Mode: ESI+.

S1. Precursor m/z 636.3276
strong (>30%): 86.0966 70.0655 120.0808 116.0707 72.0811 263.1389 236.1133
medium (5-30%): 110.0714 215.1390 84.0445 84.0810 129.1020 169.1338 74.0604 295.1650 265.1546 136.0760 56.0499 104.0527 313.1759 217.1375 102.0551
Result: By mass alone: 169.1338 C9H17N2O+, 136.0760 C8H10NO+, 120.0808 C8H10N+, 116.0707 C5H10NO2+, 110.0714 C5H8N3+, 102.0551 C4H8NO2+, 86.0966 C5H12N+, 84.0810 C5H10N+, 84.0445 C4H6NO+, 74.0604 C3H8NO+, 72.0811 C4H10N+, 70.0655 C4H8N+, 56.0499 C3H6N+. Possible markers: 120.0808 (phenylalanine immonium), 110.0714 (histidine immonium), 86.0966 (leucine or isoleucine immonium). Tentative formulas, best first: C33H47N3NaO8+ (97% of fragment height). Eluted at 182 s.

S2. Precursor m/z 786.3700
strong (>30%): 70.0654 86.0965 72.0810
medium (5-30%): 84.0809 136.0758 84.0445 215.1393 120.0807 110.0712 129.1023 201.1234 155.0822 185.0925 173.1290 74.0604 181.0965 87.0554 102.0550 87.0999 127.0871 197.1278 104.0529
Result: By mass alone: 173.1290 C8H17N2O2+, 136.0758 C8H10NO+, 127.0871 C6H11N2O+, 120.0807 C8H10N+, 110.0712 C5H8N3+, 102.0550 C4H8NO2+, 87.0554 C3H7N2O+, 86.0965 C5H12N+, 84.0809 C5H10N+, 84.0445 C4H6NO+, 74.0604 C3H8NO+, 72.0810 C4H10N+, 70.0654 C4H8N+. Possible markers: 136.0758 (tyrosine immonium), 120.0807 (phenylalanine immonium), 110.0712 (histidine immonium). Eluted at 196 s.

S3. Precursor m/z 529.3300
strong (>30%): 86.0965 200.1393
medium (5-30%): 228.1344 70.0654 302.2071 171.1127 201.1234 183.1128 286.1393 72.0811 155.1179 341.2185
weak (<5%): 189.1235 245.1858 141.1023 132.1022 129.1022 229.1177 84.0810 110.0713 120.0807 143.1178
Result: By mass alone: 155.1179 C8H15N2O+, 86.0965 C5H12N+, 72.0811 C4H10N+, 70.0654 C4H8N+. Possible markers: 86.0965 (leucine or isoleucine immonium). Eluted at 196 s.

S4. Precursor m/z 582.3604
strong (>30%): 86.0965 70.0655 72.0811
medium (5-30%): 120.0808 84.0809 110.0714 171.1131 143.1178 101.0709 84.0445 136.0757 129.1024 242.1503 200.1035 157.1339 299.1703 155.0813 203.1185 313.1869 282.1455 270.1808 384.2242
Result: Best ion formula, uncertain: C27H48N7O7+. This ion alone may not settle the call. (p = 0.60). Eluted at 198 s.
Fragment ions: 384.2242 C17H30N5O5+; 313.1869 C14H25N4O4+; 270.1808 C13H24N3O3+; 242.1503 C11H20N3O3+; 203.1185 C12H15N2O+; 200.1035 C8H14N3O3+; 171.1131 C8H15N2O2+; 157.1339 C8H17N2O+; 155.0813 C7H11N2O2+; 143.1178 C7H15N2O+; 136.0757 C8H10NO+; 120.0808 C8H10N+; 110.0714 C5H8N3+; 101.0709 C4H9N2O+; 86.0965 C5H12N+; 84.0809 C5H10N+; 84.0445 C4H6NO+; 72.0811 C4H10N+; 70.0655 C4H8N+

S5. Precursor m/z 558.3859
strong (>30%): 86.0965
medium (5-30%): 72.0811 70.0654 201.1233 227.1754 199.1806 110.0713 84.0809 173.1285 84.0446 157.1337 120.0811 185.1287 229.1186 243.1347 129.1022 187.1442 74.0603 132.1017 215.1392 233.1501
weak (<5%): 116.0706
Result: [M+H]+ of C27H51N5O7; a weak lead is CCC(C)C(NC(=O)C(N)CC(C)C)C(=O)NC(CO)C(=O)NC(CC(C)C)C(=O)NC(CC(C)C)C(=O)O or something close to it. (p = 0.51). Eluted at 211 s.
Fragment ions: 243.1347 C11H19N2O4+; 233.1501 C10H21N2O4+; 229.1186 C10H17N2O4+; 227.1754 C12H23N2O2+; 215.1392 C10H19N2O3+; 201.1233 C9H17N2O3+; 199.1806 C11H23N2O+; 187.1442 C9H19N2O2+; 185.1287 C9H17N2O2+; 173.1285 C8H17N2O2+; 157.1337 C8H17N2O+; 132.1017 C6H14NO2+; 120.0811 C8H10N+; 116.0706 C5H10NO2+; 110.0713 C5H8N3+; 86.0965 C5H12N+; 84.0809 C5H10N+; 84.0446 C4H6NO+; 74.0603 C3H8NO+; 72.0811 C4H10N+; 70.0654 C4H8N+

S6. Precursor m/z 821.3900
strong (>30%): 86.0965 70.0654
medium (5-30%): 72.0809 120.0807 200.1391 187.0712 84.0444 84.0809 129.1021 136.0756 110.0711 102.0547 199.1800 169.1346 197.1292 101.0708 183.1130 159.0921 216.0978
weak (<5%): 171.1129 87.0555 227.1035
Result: By mass alone: 159.0921 C10H11N2+, 136.0756 C8H10NO+, 120.0807 C8H10N+, 110.0711 C5H8N3+, 102.0547 C4H8NO2+, 101.0708 C4H9N2O+, 86.0965 C5H12N+, 84.0809 C5H10N+, 84.0444 C4H6NO+, 72.0809 C4H10N+, 70.0654 C4H8N+. Possible markers: 120.0807 (phenylalanine immonium), 86.0965 (leucine or isoleucine immonium), 84.0444 (glutamate or glutamine fragment). Eluted at 214 s.

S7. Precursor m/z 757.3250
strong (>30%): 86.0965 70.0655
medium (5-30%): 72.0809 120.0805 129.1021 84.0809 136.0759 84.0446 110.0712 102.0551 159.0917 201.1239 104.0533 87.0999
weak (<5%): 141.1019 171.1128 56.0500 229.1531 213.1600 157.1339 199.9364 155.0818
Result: By mass alone: 159.0917 C10H11N2+, 136.0759 C8H10NO+, 120.0805 C8H10N+, 110.0712 C5H8N3+, 102.0551 C4H8NO2+, 86.0965 C5H12N+, 84.0809 C5H10N+, 84.0446 C4H6NO+, 72.0809 C4H10N+, 70.0655 C4H8N+. Possible markers: 136.0759 (tyrosine immonium), 120.0805 (phenylalanine immonium), 86.0965 (leucine or isoleucine immonium). Eluted at 225 s.

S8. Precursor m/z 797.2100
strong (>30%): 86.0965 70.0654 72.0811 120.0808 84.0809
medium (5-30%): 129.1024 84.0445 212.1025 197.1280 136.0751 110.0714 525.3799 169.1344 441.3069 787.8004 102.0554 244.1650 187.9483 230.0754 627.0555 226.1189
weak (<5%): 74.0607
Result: By mass alone: 169.1344 C9H17N2O+, 120.0808 C8H10N+, 110.0714 C5H8N3+, 102.0554 C4H8NO2+, 86.0965 C5H12N+, 84.0809 C5H10N+, 84.0445 C4H6NO+, 72.0811 C4H10N+, 70.0654 C4H8N+. Possible markers: 120.0808 (phenylalanine immonium), 86.0965 (leucine or isoleucine immonium), 84.0809 (lysine or pipecolate immonium). Eluted at 251 s.

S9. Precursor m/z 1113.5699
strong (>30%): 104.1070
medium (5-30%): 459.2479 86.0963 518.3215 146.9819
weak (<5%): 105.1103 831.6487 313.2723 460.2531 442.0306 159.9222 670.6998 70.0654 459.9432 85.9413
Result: By mass alone: 104.1070 C5H14NO+, 86.0963 C5H12N+. Possible markers: 104.1070 (choline), 86.0963 (leucine or isoleucine immonium). Eluted at 374 s.

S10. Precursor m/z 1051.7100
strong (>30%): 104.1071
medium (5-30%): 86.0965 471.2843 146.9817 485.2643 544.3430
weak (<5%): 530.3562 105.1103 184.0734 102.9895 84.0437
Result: By mass alone: 104.1071 C5H14NO+, 86.0965 C5H12N+. Possible markers: 104.1071 (choline). Eluted at 387 s.

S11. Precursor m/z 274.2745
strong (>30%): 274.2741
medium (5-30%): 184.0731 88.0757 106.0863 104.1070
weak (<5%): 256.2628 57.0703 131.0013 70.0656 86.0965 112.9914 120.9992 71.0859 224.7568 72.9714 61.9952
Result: By mass alone: 106.0863 C4H12NO2+, 104.1070 C5H14NO+, 88.0757 C4H10NO+, 86.0965 C5H12N+, 71.0859 C5H11+, 70.0656 C4H8N+, 57.0703 C4H9+. Possible markers: 104.1070 (choline), 70.0656 (proline immonium). Eluted at 392 s.

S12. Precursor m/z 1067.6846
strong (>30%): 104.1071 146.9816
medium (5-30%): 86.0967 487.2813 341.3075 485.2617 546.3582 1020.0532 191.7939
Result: Best ion formula, uncertain: C52H104N2NaO14P2+. The selected precursor is its M+2 isotope peak. (p = 0.63). Eluted at 397 s.

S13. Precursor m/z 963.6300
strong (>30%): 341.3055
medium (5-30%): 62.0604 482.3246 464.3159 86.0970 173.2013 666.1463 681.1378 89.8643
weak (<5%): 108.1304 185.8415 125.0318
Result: By mass alone: 173.2013 C10H25N2+, 86.0970 C5H12N+, 62.0604 C2H8NO+. Eluted at 402 s.

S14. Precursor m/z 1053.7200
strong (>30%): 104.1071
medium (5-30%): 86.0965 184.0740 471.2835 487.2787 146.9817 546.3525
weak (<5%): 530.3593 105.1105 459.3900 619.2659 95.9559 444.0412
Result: By mass alone: 104.1071 C5H14NO+, 86.0965 C5H12N+. Possible markers: 104.1071 (choline). Eluted at 404 s.

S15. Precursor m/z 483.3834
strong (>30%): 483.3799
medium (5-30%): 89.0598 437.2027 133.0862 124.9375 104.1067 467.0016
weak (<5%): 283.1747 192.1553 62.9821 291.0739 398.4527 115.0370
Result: By mass alone: 133.0862 C6H13O3+, 104.1067 C5H14NO+, 89.0598 C4H9O2+. Possible markers: 133.0862 (polyethylene glycol unit), 104.1067 (choline), 89.0598 (polyethylene glycol unit). Eluted at 465 s.

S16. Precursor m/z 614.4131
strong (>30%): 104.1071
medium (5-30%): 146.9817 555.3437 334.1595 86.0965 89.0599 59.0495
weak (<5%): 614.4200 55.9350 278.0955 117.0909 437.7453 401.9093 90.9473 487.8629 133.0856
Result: C31H62NNaO7P+; most likely C31H62NO7P as [M+Na]+. No structure assigned. Likely class: Glycerophospholipids. (p = 0.77). Eluted at 470 s.
Fragment ions: 614.4200 C31H62NNaO7P+ (precursor); 555.3437 C28H53NaO7P+; 146.9817 C2H5NaO4P+; 104.1071 C5H14NO+; 86.0965 C5H12N+; 59.0495 C3H7O+

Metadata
Organism or sample type: Mus musculus
Instrument: Q Exactive
Extract: methanol-water (1:1)
Method: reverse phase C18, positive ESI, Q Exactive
Material: colon
Project: ABX 3D Mouse Plates 1-16
Repository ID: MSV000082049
